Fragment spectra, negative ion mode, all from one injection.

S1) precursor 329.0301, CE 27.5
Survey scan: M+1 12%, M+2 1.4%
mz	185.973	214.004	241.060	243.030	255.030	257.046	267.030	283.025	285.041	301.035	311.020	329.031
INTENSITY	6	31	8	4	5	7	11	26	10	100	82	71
assignment	-	-	-	C13H7O5- (C3H2O3 lost)	-	C14H9O5- (C2O3 lost)	-	-	C15H9O6- (CO2 lost)	C15H9O7- (CO lost)	-	C16H9O8- precursor
-> Composition C16H9O8-; not identified further. This scan alone may not settle the call. (p = 0.93). Observed at 1.5 min.

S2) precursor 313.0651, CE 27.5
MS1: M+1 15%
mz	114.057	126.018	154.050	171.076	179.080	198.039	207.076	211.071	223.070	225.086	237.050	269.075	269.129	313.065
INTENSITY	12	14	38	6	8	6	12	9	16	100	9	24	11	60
assignment	C5H8NO2-	C3H5NNaO3-	C5H9NNaO3-	-	C7H12N2NaO2-	C6H9NNaO5-	C8H12N2NaO3-	C7H12N2NaO4-	C8H12N2NaO4- (C2H2O4 lost)	C8H14N2NaO4- (C2O4 lost)	C8H10N2NaO5- (C2H4O3 lost)	C9H14N2NaO6- (CO2 lost)	-	C10H14N2NaO8- precursor
-> Likely EDTA, O=C(O)CN(CCN(CC(=O)O)CC(=O)O)CC(=O)O (C10H16N2O8, [M+Na-2H]-). Class: Carboxylic acids and derivatives. This ion alone may not settle the call. (p = 0.85). Observed at 1.5 min.

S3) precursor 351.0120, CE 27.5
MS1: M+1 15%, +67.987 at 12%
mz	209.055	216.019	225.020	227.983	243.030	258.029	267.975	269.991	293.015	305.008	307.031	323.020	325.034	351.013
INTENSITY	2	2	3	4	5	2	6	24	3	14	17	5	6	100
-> Composition C16H8NaO8-; not identified further. This ion alone may not settle the call. Observed at 1.5 min.

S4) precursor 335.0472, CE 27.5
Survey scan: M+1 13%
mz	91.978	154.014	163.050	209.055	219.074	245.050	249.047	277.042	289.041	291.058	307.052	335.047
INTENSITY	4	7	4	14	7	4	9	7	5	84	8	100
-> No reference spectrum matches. Formula: undetermined. Neutral losses: CO2 to 291.058, C3H2O3 to 249.047. Observed at 1.5 min.

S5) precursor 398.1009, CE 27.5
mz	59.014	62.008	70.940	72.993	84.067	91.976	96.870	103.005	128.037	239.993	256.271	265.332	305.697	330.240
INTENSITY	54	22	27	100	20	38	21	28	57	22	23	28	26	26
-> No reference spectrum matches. Formula candidates: C18H21ClNO7- (score 0.34, explains 48%). By mass alone: 103.005 C3H3O4-, 72.993 C2HO3-, 59.014 C2H3O2-. Observed at 1.5 min.

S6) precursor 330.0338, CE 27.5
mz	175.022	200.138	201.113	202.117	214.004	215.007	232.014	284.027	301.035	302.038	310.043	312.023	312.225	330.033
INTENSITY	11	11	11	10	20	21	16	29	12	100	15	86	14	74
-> Composition C16H9O8-; not identified further. What was isolated is the M+1 isotope of that ion. The spectrum may be mixed. Observed at 1.5 min.

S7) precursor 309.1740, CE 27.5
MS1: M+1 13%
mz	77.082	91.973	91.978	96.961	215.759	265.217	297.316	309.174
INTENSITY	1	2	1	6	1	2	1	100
assignment	-	-	-	HO4S-	-	-	-	C14H29O5S- precursor
-> C14H29O5S-; most likely C14H30O5S as [M-H]-. No structure assigned. Class: Organic sulfuric acids and derivatives. This scan alone may not settle the call. (p = 0.83). Observed at 2.3 min.
Structure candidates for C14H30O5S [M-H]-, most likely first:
  C12-ae1s (tentative), CCCCCCCCCCCCOCCOS(=O)(=O)O (0.08)
  O=S(=O)(O)OCCCCCCCCCCCCCCO (in silico) (0.08)
  2-hydroxytetradecyl hydrogen sulfate, CCCCCCCCCCCCC(O)COS(=O)(=O)O (0.07)
  something else (0.77)

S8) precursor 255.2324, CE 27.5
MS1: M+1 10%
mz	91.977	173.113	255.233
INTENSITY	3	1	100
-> Ion formula probably C16H31O2-. This scan alone may not settle the call. Observed at 3.0 min.

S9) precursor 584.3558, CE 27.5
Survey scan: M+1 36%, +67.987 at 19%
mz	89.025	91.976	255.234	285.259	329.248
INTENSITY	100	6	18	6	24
assignment	C3H5O3-	-	C16H31O2-	C21H33-	-
-> Ion formula probably C27H55NO10P-. This ion alone may not settle the call. (p = 0.87). Observed at 3.0 min.

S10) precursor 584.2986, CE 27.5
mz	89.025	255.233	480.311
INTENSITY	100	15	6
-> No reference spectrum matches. Formula candidates: C29H47NO9P- (score 0.60, explains 89%). If right, neutral C29H48NO9P, [M-H]-. Under C29H47NO9P-: main product ions: 255.233 C16H31O2-, 89.025 C3H5O3-. Observed at 3.2 min.

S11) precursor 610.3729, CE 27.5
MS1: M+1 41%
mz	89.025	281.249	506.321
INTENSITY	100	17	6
assignment	C3H5O3-	C18H33O2-	-
-> Ion formula probably C29H57NO10P-. This ion alone may not settle the call. (p = 0.67). Observed at 3.3 min.

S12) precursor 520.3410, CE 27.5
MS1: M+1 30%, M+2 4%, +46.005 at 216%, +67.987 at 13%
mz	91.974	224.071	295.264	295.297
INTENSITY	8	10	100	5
assignment	-	C7H15NO5P-	C19H35O2-	-
-> Ion formula probably C26H51NO7P-. Class: Glycerophospholipids. (p = 0.73). Observed at 3.8 min.

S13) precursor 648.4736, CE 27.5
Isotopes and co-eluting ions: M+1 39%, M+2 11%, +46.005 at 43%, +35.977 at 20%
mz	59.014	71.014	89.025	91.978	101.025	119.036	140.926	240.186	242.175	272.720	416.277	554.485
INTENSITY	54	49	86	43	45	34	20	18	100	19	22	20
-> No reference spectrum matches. Formula candidates: C40H62N3O4- (score 0.10, explains 79%). By mass alone: 101.025 C4H5O3-, 89.025 C3H5O3-, 71.014 C3H3O2-, 59.014 C2H3O2-. Often a marker: 89.025 (lactate); isomers are possible. Observed at 4.6 min.

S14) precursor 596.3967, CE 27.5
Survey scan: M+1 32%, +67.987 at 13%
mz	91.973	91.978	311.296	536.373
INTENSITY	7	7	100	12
assignment	-	-	C20H39O2-	C27H55NO7P- (C2H4O2 lost)
-> Probably LPC 20:0, C28H58NO7P, as [M+HCOO]-. (p = 0.70). Observed at 4.6 min.

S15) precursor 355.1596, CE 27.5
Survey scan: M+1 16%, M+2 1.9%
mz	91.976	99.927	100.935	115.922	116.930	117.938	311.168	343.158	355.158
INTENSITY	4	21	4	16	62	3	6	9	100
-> Likely iron adduct ion: FeC17H31O4-. (p = 0.54). Observed at 4.7 min.

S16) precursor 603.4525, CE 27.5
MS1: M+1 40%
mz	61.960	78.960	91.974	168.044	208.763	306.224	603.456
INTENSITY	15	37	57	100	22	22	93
assignment	-	O3P-	-	C4H11NO4P-	-	-	C32H64N2O6P- precursor
-> Ion formula probably C32H64N2O6P-. (p = 0.60). Observed at 4.9 min.

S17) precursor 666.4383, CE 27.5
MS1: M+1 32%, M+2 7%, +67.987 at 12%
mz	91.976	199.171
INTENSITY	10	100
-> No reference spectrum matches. Formula candidates: C33H65NO10P- (score 0.31, explains 77%). Observed at 4.9 min.

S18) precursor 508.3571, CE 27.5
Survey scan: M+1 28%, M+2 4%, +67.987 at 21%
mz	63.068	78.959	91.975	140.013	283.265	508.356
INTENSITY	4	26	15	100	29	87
assignment	-	O3P-	-	C2H7NO4P-	-	C29H51NO4P- precursor
-> Tentatively CC(C)CCCC(C)C1CCC2C3CC=C4CC(OP(=O)(O)OCCN)CCC4(C)C3CCC12C (C29H52NO4P, [M-H]-). (p = 0.56). Observed at 5.3 min.
Structure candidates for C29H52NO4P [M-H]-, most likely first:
  CC(C)CCCC(C)C1CCC2C3CC=C4CC(OP(=O)(O)OCCN)CCC4(C)C3CCC12C (0.56)
  something else (0.44)

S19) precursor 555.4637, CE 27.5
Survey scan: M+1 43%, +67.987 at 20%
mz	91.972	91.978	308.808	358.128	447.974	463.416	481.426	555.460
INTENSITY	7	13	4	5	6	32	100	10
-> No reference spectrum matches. Formula candidates: C33H63O6- (score 0.73, explains 49%). If right, neutral C33H64O6, [M-H]-. Under C33H63O6-: fragments: 481.426 C30H57O4-, 463.416 C30H55O3-. Observed at 6.5 min.

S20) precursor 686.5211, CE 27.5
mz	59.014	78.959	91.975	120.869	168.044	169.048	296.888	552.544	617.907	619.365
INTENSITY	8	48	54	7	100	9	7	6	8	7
assignment	C2H3O2-	-	-	-	-	-	-	-	-	-
-> Probably HexCer 32:1;O3, C38H73NO9, as [M-H]-. This scan alone may not settle the call. (p = 0.87). Observed at 7.1 min.

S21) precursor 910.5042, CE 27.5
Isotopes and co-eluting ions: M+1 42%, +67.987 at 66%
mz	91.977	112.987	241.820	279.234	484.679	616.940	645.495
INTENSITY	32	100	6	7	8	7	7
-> A weak lead: PE 38:5;O2, C43H76NO10P, [M+CF3COO]-. This ion alone may not settle the call. (p = 0.63). Observed at 7.5 min.

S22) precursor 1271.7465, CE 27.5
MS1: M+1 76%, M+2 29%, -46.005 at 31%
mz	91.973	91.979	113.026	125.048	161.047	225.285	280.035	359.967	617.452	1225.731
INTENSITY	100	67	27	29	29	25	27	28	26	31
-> Ion formula probably C61H111N2O25-. This scan alone may not settle the call. Much of the strong signal is not assigned to this ion. Observed at 7.7 min.

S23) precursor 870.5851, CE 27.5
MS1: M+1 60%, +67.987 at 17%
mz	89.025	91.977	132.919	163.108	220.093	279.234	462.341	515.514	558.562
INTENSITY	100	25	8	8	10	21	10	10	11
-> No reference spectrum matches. Formula: undetermined. By mass alone: 163.108 C6H15N2O3-, 89.025 C3H5O3-. Often a marker: 89.025 (lactate); isomers are possible. Observed at 7.9 min.

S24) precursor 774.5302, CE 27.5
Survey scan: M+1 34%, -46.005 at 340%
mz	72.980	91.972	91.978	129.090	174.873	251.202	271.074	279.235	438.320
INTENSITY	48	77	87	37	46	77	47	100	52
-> Ion formula probably C41H77NO10P-. Much of the strong signal is not assigned to this ion. Observed at 8.4 min.

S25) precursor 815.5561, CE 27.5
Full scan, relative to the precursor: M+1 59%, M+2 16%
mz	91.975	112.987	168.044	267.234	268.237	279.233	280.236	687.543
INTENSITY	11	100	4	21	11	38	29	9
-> Ion formula probably C44H81NO10P-. Observed at 8.4 min.

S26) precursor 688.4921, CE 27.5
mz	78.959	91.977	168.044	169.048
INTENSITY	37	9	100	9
assignment	O3P-	-	C4H11NO4P-	-
-> Probably PC 29:1, C37H72NO8P, as [M-H]-. (p = 0.79) The spectrum may be mixed. Observed at 8.5 min.

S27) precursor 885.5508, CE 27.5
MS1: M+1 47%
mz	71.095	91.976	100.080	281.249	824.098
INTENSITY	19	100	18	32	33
assignment	-	-	-	C18H33O2-	-
-> Ion formula probably C47H82O13P-. (p = 0.53). Observed at 8.8 min.

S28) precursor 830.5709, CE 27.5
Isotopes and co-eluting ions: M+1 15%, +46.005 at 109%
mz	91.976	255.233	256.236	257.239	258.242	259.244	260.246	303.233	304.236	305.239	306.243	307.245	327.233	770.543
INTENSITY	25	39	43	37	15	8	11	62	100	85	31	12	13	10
assignment	-	C16H31O2-	-	-	-	-	-	C20H31O2-	-	-	-	-	-	-
-> Ion formula probably C48H81NO8P-. Class: Glycerophospholipids. This ion alone may not settle the call. (p = 0.84). Observed at 8.8 min.

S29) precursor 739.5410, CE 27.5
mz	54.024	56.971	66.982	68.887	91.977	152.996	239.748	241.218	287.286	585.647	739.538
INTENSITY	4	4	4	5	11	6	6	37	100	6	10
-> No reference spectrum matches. Formula: undetermined. Observed at 9.0 min.

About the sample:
MS platform: Thermo Q Exactive Orbitrap
Run type: pooled QC
Sample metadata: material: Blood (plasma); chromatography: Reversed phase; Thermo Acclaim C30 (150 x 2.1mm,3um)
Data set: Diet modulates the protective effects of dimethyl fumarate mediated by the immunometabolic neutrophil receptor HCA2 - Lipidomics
